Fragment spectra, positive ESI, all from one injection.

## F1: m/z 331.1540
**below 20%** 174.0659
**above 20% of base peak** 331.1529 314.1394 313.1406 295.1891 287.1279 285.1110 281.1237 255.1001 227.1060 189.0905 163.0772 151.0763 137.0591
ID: Ion C19H23O5+, likely [M+H]+ of C19H22O5; structure open. Retention 3.2 min.

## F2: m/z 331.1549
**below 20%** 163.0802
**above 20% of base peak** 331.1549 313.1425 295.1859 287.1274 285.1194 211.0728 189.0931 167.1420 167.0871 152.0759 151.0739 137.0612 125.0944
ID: The ion is C19H23O5+. This scan alone may not settle the call. Retention 3.2 min.

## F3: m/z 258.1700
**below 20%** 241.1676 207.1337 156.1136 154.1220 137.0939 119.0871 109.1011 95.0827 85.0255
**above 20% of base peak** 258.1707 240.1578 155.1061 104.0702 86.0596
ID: Ion C13H24NO4+, likely [M+H]+ of C13H23NO4; structure open. (p = 0.84). Retention 3.3 min.
Peak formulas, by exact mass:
86.0596 = C4H8NO+
104.0702 = C4H10NO2+
109.1011 = C8H13+
154.1220 = C9H16NO+
155.1061 = C9H15O2+
258.1707 = C13H24NO4+ precursor

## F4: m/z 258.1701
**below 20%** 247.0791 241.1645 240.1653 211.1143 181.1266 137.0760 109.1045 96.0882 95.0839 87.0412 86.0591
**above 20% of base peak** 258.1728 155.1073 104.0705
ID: Best ion formula, uncertain: C13H24NO4+. (p = 0.75). Retention 3.3 min.
Peak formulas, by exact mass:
86.0591 = C4H8NO+
104.0705 = C4H10NO2+
155.1073 = C9H15O2+

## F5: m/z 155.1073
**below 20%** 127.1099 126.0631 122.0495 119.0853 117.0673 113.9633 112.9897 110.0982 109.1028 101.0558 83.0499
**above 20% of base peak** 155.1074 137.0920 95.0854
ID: The ion is C9H15O2+. This scan alone may not settle the call. Retention 3.3 min.

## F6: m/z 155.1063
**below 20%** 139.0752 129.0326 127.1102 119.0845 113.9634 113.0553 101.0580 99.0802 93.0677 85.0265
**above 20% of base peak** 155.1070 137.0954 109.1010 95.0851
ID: Ion C9H15O2+, likely [M+H]+ of C9H14O2; structure open. Class: Lactones. This scan alone may not settle the call. (p = 0.89). Retention 3.4 min.
Chance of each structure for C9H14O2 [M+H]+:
5-pent-1-enyloxolan-2-one, CCCC=CC1CCC(=O)O1 (14%)
5-(3-methylbut-1-enyl)oxolan-2-one, CC(C)C=CC1CCC(=O)O1 (3%)
not listed (83%)
Peak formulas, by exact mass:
95.0851 = C7H11+ (C2H4O2 lost)
99.0802 = C6H11O+ (C3H4O lost)
109.1010 = C8H13+ (CH2O2 lost)
119.0845 = C9H11+ (2 H2O lost)
137.0954 = C9H13O+ (H2O lost)
139.0752 = C8H11O2+ (CH4 lost)
155.1070 = C9H15O2+ precursor

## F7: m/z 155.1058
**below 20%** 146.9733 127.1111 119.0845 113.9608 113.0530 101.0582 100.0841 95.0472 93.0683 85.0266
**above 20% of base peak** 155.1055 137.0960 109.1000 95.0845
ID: Ion C9H15O2+, likely [M+H]+ of C9H14O2; structure open. This scan alone may not settle the call. (p = 0.82). Retention 3.4 min.
Chance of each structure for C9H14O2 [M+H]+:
Octahydrocoumarin, trans-(-)-, O=C1CCC2CCCCC2O1 (27%)
5-pent-1-enyloxolan-2-one, CCCC=CC1CCC(=O)O1 (15%)
5-(3-methylbut-1-enyl)oxolan-2-one, CC(C)C=CC1CCC(=O)O1 (4%)
not listed (54%)
Peak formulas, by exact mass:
95.0845 = C7H11+ (C2H4O2 lost)
109.1000 = C8H13+ (CH2O2 lost)
119.0845 = C9H11+ (2 H2O lost)
127.1111 = C8H15O+ (CO lost)
137.0960 = C9H13O+ (H2O lost)
155.1055 = C9H15O2+ precursor

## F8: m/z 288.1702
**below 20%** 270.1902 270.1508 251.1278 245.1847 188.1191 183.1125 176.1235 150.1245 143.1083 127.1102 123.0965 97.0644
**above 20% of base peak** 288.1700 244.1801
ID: Neutral losses: CO2 to 244.1801. Small ions: 97.0644 C6H9O+. Candidate ion formulas, none certain: C16H22N3O2+ 0.19. Retention 3.4 min.

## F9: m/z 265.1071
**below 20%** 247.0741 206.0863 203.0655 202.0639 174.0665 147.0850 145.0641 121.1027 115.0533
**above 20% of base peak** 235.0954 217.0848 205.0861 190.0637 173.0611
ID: The ion is C14H17O5+. This scan alone may not settle the call. (p = 0.98). Retention 3.4 min.
Peak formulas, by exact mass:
115.0533 = C9H7+
145.0641 = C10H9O+
205.0861 = C12H13O3+ (C2H4O2 lost)
217.0848 = C13H13O3+ (CH4O2 lost)
235.0954 = C13H15O4+ (CH2O lost)

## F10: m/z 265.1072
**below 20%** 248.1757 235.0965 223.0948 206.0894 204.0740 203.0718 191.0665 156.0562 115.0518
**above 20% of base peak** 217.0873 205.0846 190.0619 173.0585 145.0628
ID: The ion is C14H17O5+. This scan alone may not settle the call. (p = 0.98). Retention 3.5 min.
Peak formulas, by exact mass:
173.0585 = C11H9O2+ (C3H8O3 lost)
190.0619 = C11H10O3+•
205.0846 = C12H13O3+ (C2H4O2 lost)
235.0965 = C13H15O4+ (CH2O lost)

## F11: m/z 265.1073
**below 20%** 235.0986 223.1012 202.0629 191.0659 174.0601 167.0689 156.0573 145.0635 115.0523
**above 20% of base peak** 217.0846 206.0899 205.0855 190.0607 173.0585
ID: The ion is C14H17O5+. This scan alone may not settle the call. (p = 0.96). Retention 3.5 min.
Peak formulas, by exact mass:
173.0585 = C11H9O2+ (C3H8O3 lost)
205.0855 = C12H13O3+ (C2H4O2 lost)
217.0846 = C13H13O3+ (CH4O2 lost)

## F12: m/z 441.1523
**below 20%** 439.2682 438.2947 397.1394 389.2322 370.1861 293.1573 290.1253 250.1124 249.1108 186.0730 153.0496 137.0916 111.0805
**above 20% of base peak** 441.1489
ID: Best ion formula, uncertain: C22H26NaO8+. This scan alone may not settle the call. Retention 3.5 min.

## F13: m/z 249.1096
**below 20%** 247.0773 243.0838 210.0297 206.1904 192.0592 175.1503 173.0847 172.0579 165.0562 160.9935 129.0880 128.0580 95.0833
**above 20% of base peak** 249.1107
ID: Best ion formula, uncertain: C12H18NaO4+. This scan alone may not settle the call. Retention 3.5 min.

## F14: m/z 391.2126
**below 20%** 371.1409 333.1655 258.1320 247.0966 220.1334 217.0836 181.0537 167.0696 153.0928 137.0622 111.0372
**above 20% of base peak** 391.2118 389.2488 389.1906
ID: Not annotated. Retention 3.5 min.

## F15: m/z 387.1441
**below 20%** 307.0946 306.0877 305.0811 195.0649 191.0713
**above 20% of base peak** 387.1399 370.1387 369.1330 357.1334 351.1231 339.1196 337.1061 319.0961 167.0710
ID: Best ion formula, uncertain: C21H23O7+. This scan alone may not settle the call. (p = 0.81). Retention 3.5 min.
Peak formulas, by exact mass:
195.0649 = C10H11O4+
305.0811 = C19H13O4+ (C2H10O3 lost)
306.0877 = C19H14O4+•
307.0946 = C19H15O4+ (C2H8O3 lost)
319.0961 = C20H15O4+ (CH8O3 lost)
337.1061 = C20H17O5+ (CH6O2 lost)
351.1231 = C21H19O5+ (2 H2O lost)
357.1334 = C20H21O6+ (CH2O lost)
369.1330 = C21H21O6+ (H2O lost)
387.1399 = C21H23O7+ precursor

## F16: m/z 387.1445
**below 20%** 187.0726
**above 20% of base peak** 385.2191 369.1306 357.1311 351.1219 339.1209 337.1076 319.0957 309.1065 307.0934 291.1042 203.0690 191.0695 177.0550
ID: The ion is C21H23O7+. This scan alone may not settle the call. Retention 3.5 min.

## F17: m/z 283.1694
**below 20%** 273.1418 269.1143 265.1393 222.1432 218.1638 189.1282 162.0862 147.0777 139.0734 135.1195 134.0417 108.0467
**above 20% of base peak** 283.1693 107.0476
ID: The ion is C19H23O2+. This scan alone may not settle the call. Some main peaks are unassigned, so the spectrum may be mixed. Retention 3.6 min.

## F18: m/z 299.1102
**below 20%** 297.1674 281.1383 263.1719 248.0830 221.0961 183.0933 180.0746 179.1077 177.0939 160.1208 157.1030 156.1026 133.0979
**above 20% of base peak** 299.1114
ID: No annotation. Retention 3.6 min.

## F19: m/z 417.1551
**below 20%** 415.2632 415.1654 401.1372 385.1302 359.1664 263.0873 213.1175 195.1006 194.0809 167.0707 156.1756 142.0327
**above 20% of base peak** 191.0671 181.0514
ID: Best ion formula, uncertain: C22H25O8+. This scan alone may not settle the call. Some main peaks are unassigned, so the spectrum may be mixed. Retention 3.6 min.

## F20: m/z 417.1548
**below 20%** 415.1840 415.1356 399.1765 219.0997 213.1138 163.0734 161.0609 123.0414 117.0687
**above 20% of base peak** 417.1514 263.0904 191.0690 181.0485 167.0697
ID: Best ion formula, uncertain: C22H25O8+. (p = 0.82). Retention 3.7 min.
Peak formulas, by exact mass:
117.0687 = C9H9+
167.0697 = C9H11O3+
181.0485 = C9H9O4+
191.0690 = C11H11O3+
263.0904 = C14H15O5+
417.1514 = C22H25O8+ precursor

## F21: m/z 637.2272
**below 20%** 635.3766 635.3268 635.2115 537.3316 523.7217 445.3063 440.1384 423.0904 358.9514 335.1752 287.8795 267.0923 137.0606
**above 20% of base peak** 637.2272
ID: Best ion formula, uncertain: C32H38NaO12+. This scan alone may not settle the call. Retention 3.7 min.

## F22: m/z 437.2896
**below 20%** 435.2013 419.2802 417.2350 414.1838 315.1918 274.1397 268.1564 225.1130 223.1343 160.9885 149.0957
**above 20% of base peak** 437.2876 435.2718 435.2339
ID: Best ion formula, uncertain: C25H41O6+. Retention 3.7 min.

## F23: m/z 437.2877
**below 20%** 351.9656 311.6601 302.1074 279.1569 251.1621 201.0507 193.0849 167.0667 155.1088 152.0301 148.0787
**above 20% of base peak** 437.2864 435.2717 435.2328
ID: Best ion formula, uncertain: C25H41O6+. This scan alone may not settle the call. Retention 3.7 min.

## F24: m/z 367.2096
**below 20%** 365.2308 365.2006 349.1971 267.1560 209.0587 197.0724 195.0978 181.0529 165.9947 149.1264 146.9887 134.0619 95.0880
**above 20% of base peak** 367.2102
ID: Best ion formula, uncertain: C18H32NaO6+. Retention 3.7 min.

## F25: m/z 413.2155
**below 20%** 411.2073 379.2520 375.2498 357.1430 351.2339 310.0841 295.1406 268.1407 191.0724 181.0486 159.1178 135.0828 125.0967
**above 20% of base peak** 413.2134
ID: Unknown. Retention 3.8 min.

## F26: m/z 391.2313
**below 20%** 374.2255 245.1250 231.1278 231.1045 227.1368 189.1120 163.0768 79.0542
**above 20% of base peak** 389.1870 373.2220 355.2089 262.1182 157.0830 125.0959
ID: Best ion formula, uncertain: C18H32N4NaO4+. (p = 0.51). Retention 3.8 min.
Peak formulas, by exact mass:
79.0542 = C6H7+
125.0959 = C8H13O+
157.0830 = C6H14NaO3+
189.1120 = C9H17O4+
227.1368 = C9H20N2NaO3+
262.1182 = C13H19NaO4+•
373.2220 = C18H30N4NaO3+ (H2O lost)

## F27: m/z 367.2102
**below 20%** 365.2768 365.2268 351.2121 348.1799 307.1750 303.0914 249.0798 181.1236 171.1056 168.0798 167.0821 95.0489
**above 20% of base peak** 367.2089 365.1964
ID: Best ion formula, uncertain: C18H32NaO6+. This scan alone may not settle the call. Retention 3.8 min.

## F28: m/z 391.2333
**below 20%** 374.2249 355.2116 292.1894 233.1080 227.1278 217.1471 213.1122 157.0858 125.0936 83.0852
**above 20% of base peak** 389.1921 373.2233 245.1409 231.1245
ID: Best ion formula, uncertain: C19H35O8+. This scan alone may not settle the call. Retention 3.8 min.

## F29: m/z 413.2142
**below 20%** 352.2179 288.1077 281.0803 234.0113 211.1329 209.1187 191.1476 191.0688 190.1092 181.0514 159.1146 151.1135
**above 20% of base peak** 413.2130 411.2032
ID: The ion is C19H34NaO8+. This ion alone may not settle the call. Retention 3.8 min.
